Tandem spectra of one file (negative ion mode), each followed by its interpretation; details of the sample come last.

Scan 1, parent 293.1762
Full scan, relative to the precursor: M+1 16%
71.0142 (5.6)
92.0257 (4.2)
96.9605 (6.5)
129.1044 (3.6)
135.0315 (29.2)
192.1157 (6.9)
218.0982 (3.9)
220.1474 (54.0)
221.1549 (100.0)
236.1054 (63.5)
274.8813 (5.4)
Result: [M-H]- of C17H26O4; best candidate, uncertain: CC(C)(C)C1=CC(O)(CCC(=O)O)C=C(C(C)(C)C)C1=O. Likely class: Prenol lipids. Elutes at 2.9 min. Collision energy 77.
Chance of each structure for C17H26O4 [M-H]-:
- CC(C)(C)C1=CC(O)(CCC(=O)O)C=C(C(C)(C)C)C1=O, p=0.54
- 2-(3,5-ditert-butyl-4-hydroxyphenoxy)propanoic acid, CC(Oc1cc(C(C)(C)C)c(O)c(C(C)(C)C)c1)C(=O)O, p=0.14
- something else, p=0.32
Peak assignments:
- 71.0142 C3H3O2-
- 220.1474 C14H20O2-•
- 221.1549 C14H21O2-
- 236.1054 C13H16O4-•

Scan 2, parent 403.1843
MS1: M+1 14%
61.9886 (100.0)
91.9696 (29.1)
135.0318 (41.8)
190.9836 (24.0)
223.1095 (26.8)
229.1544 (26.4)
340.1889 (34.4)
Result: Formula candidates: C16H27N4O8-, score 0.16. Elutes at 2.9 min. Collision energy 77.

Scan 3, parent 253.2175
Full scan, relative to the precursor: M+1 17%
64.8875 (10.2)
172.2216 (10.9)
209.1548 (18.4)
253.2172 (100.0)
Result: Ion C16H29O2-, likely [M-H]- of C16H30O2; structure open. Elutes at 2.9 min. Collision energy 77.

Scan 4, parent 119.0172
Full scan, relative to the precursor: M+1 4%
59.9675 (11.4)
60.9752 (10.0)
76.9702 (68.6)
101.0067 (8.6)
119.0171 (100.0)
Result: Best ion formula, uncertain: C4H7O2S-. Likely class: Sulfonyls. Elutes at 2.9 min. Collision energy 77.
Peak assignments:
- 60.9752 CHOS-
- 76.9702 CHO2S-
- 101.0067 C4H5OS-
- 119.0171 C4H7O2S- precursor

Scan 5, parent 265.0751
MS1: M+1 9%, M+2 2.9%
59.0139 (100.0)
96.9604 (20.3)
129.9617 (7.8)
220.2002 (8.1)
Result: Best ion formula, uncertain: C10H17O6S-. Elutes at 2.9 min. Collision energy 77.
Peak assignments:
- 59.0139 C2H3O2-
- 96.9604 HO4S-

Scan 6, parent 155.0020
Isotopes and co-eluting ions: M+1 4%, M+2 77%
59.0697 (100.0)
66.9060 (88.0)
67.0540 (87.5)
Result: Best ion formula, uncertain: C3H7O5S-. This ion alone may not settle the call. Much of the strong signal is not assigned to this ion. Elutes at 2.9 min. Collision energy 77.

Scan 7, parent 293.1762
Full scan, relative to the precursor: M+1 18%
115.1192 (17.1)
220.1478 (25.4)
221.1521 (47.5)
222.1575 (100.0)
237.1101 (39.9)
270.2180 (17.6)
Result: Ion C17H25O4-, likely [M-H]- of C17H26O4; structure open. Much of the strong signal is not assigned to this ion. Elutes at 2.9 min. Collision energy 77.

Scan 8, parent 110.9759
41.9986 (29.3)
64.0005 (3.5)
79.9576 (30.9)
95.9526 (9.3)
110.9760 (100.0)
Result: Likely Methyl bisulfate, COS(=O)(=O)O (CH4O4S, [M-H]-). Likely class: Organic sulfuric acids and derivatives. Elutes at 2.9 min. Collision energy 77.
Chance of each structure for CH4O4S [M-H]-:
- Methyl bisulfate, COS(=O)(=O)O, p=0.80
- something else, p=0.20

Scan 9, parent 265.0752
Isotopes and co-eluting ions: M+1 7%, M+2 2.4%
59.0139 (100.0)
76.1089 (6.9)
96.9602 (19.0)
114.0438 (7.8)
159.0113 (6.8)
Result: Best ion formula, uncertain: C10H17O6S-. Elutes at 2.9 min. Collision energy 77.
Peak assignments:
- 59.0139 C2H3O2-
- 96.9602 HO4S-

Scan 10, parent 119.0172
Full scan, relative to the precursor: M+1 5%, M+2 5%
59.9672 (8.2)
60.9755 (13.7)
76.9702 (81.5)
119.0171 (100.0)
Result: Best ion formula, uncertain: C4H7O2S-. Likely class: Sulfonyls. Elutes at 2.9 min. Collision energy 77.
Peak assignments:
- 60.9755 CHOS-
- 76.9702 CHO2S-
- 119.0171 C4H7O2S- precursor

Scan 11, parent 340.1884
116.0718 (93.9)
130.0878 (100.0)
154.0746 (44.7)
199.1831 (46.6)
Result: Ion C16H26N3O5-, likely [M-H]- of C16H27N3O5; structure open. This scan alone may not settle the call. The spectrum may be mixed. Elutes at 2.9 min. Collision energy 77.
Peak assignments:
- 116.0718 C5H10NO2-
- 130.0878 C6H12NO2-
- 154.0746 C7H10N2O2-•

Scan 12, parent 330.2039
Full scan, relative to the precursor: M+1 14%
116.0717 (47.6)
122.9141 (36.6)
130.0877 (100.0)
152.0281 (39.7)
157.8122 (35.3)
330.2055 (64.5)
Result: Best ion formula, uncertain: C15H28N3O5-. Elutes at 2.9 min. Collision energy 77.
Chance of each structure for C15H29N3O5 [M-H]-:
- Ile-Ser-Ile, CCC(C)C(N)C(=O)NC(CO)C(=O)NC(C(=O)O)C(C)CC, p=0.28
- Ser-Ile-Ile, CCC(C)C(NC(=O)C(NC(=O)C(N)CO)C(C)CC)C(=O)O, p=0.08
- Ser-Leu-Leu, CC(C)CC(NC(=O)C(CC(C)C)NC(=O)C(N)CO)C(=O)O, p=0.06
- Ser-Ile-Leu, CCC(C)C(NC(=O)C(N)CO)C(=O)NC(CC(C)C)C(=O)O, p=0.05
- CC(C)CC(NC(=O)CCC(=O)N(O)CCCCCN)C(=O)O (in silico), p=0.03
- something else, p=0.50
Peak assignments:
- 116.0717 C5H10NO2-
- 130.0877 C6H12NO2-
- 330.2055 C15H28N3O5- precursor

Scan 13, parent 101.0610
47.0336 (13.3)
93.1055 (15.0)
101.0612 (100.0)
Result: The ion is C5H9O2-. This scan alone may not settle the call. The spectrum may be mixed. Elutes at 3.0 min. Collision energy 77.

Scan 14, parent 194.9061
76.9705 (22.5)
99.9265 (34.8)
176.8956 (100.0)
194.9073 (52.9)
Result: Reads as inorganic or metal-containing ion. Elutes at 3.0 min. Collision energy 77.

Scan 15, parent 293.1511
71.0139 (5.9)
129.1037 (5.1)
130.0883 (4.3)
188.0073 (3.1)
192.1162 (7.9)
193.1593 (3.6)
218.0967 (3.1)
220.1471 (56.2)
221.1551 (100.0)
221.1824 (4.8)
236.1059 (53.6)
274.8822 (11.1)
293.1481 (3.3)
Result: Formula candidates: C15H21N2O4-, score 0.95. Under C15H21N2O4-: fragment formulas: 221.1551 C14H21O2-, 130.0883 C6H12NO2-, 129.1037 C6H13N2O-, 71.0139 C3H3O2-. The spectrum may be mixed. Elutes at 3.0 min. Collision energy 77.

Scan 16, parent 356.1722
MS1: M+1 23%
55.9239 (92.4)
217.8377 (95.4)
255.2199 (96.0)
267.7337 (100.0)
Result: Best ion formula, uncertain: C17H26NO7-. This scan alone may not settle the call. Much of the strong signal is not assigned to this ion. Elutes at 3.0 min. Collision energy 77.

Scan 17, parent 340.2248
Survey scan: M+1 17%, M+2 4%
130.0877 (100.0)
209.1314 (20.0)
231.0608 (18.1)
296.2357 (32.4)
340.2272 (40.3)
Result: Best ion formula, uncertain: C17H30N3O4-. Likely class: Carboxylic acids and derivatives. Elutes at 3.0 min. Collision energy 77.
Peak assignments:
- 130.0877 C6H12NO2-
- 296.2357 C16H30N3O2-
- 340.2272 C17H30N3O4- precursor

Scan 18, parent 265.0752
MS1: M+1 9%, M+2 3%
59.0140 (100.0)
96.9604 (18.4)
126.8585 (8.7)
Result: Best ion formula, uncertain: C10H17O6S-. Elutes at 3.0 min. Collision energy 77.
Peak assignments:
- 59.0140 C2H3O2-
- 96.9604 HO4S-

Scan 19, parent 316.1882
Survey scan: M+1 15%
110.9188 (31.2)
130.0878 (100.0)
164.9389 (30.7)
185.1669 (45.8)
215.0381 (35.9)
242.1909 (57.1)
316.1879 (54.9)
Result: The ion is C14H26N3O5-. This scan alone may not settle the call. Elutes at 3.0 min. Collision energy 77.

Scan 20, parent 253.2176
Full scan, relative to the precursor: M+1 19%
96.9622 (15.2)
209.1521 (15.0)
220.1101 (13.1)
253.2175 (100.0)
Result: Ion C16H29O2-, likely [M-H]- of C16H30O2; structure open. Elutes at 3.0 min. Collision energy 77.

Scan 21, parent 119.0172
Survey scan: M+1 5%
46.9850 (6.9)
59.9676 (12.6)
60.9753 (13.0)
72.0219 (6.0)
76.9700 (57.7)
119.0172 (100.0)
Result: Best ion formula, uncertain: C4H7O2S-. Likely class: Sulfonyls. Elutes at 3.0 min. Collision energy 77.
Peak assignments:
- 60.9753 CHOS-
- 76.9700 CHO2S-
- 119.0172 C4H7O2S- precursor

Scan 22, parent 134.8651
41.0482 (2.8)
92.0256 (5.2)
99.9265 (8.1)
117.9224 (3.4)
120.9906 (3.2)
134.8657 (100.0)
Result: Reads as inorganic or metal-containing ion. This scan alone may not settle the call. The spectrum may be mixed. Elutes at 3.1 min. Collision energy 77.

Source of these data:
Organism: Escherichia coli
Instrument: Thermo Orbitrap Exploris 240
Preparation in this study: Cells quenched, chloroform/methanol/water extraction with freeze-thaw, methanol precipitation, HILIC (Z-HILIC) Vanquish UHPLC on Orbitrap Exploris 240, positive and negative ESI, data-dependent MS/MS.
Strain: clinical isolate
Time: 4 h
Dose: 4x MIC
Material: bacterial cell pellet
Study: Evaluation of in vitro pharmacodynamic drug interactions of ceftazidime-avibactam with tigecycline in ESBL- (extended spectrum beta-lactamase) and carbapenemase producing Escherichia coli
